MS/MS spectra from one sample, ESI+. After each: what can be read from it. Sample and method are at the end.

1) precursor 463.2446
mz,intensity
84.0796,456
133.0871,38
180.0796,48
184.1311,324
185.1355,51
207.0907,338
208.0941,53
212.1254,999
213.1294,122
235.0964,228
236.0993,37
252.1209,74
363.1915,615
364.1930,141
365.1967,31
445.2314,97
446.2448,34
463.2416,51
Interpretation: Likely formula C25H30N6O3 ([M+H]+, ion C25H31N6O3+). tR 3.8 min.

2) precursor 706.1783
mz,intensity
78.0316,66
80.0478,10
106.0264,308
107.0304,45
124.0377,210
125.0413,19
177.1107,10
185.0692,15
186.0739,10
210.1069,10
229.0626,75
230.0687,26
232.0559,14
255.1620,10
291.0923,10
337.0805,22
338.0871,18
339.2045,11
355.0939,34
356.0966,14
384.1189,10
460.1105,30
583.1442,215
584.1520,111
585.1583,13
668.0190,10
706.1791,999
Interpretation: Tentative composition C36H28N5O11+. tR 4.0 min.
Possible structures for C36H27N5O11 [M+H]+ (probability): O=C(OCC1OC(OC(=O)c2cccnc2)C(OC(=O)c2cccnc2)C(OC(=O)c2cccnc2)C1OC(=O)c1cccnc1)c1cccnc1 (in silico) 0.09; O=C(OC1C(O)C(OC(=O)c2cccnc2)C(OC(=O)c2cccnc2)C(OC(=O)c2cccnc2)C1OC(=O)c1cccnc1)c1cccnc1 0.08; O=CC(OC(=O)c1cccnc1)C(OC(=O)c1cccnc1)C(OC(=O)c1cccnc1)C(COC(=O)c1cccnc1)OC(=O)c1cccnc1 0.06; not listed 0.77

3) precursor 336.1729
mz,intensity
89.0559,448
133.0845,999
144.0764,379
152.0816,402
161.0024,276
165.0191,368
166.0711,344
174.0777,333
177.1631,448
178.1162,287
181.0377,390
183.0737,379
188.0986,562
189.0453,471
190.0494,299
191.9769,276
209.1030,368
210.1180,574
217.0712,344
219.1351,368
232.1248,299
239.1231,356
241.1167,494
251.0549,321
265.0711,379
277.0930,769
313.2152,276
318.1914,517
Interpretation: No annotation. tR 3.2 min.

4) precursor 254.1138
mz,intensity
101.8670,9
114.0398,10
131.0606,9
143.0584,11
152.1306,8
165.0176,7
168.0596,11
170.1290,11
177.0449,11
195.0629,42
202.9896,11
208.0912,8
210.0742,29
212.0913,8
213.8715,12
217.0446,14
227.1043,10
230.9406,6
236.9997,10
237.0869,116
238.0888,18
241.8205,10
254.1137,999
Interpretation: Neutral losses: NH3 to 237.0869. Ranked ion formulas (unconfirmed): C11H16N3O4+ (score 0.81, explains 42%). Top candidate: [M+H]+ of C11H15N3O4. tR 2.8 min.

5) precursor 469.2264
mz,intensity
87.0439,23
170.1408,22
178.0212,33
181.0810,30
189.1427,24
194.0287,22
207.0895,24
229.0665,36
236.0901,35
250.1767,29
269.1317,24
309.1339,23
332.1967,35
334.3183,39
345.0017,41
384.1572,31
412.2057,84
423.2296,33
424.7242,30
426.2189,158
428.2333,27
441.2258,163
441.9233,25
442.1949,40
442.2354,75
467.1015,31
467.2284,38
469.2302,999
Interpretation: Neutral losses: HNCO to 426.2189. Fragments with one fitting formula: 87.0439 C4H7O2+. tR 4.6 min.

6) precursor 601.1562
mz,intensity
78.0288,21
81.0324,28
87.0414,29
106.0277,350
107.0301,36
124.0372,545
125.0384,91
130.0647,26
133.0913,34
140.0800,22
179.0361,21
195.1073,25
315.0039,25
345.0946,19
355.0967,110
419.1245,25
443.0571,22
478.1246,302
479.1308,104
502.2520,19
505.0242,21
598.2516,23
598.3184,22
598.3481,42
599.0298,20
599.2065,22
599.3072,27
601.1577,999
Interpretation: [M+H]+ of C30H24N4O10; probably Nicofuranose, O=C(OCC1OC(O)(COC(=O)c2cccnc2)C(OC(=O)c2cccnc2)C1OC(=O)c1cccnc1)c1cccnc1 or a near isomer. tR 3.4 min.
Possible structures for C30H24N4O10 [M+H]+ (probability): Nicofuranose, O=C(OCC1OC(O)(COC(=O)c2cccnc2)C(OC(=O)c2cccnc2)C1OC(=O)c1cccnc1)c1cccnc1 0.36; O=C(OC1C(O)C(O)C(OC(=O)c2cccnc2)C(OC(=O)c2cccnc2)C1OC(=O)c1cccnc1)c1cccnc1 0.08; O=C(OCC1OC(OC(=O)c2cccnc2)C(OC(=O)c2cccnc2)C(OC(=O)c2cccnc2)C1O)c1cccnc1 (in silico) 0.03; O=C(OCC1OC(OC(=O)c2cccnc2)C(O)C(OC(=O)c2cccnc2)C1OC(=O)c1cccnc1)c1cccnc1 (in silico) 0.03; not listed 0.50

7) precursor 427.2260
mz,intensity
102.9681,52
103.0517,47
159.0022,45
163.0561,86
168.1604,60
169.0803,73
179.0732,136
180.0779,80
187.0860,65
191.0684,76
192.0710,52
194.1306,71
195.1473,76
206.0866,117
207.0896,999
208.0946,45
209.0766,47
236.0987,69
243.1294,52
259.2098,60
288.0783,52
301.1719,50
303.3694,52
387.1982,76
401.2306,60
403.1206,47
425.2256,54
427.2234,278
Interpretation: Tentative composition C25H27N6O+. tR 4.3 min.

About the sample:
Source: Homo sapiens
Instrument: maXis impact HD
Sample: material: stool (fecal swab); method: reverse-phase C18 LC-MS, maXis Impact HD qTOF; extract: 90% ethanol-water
Title: American Gut Phase 1 - Metabolomics
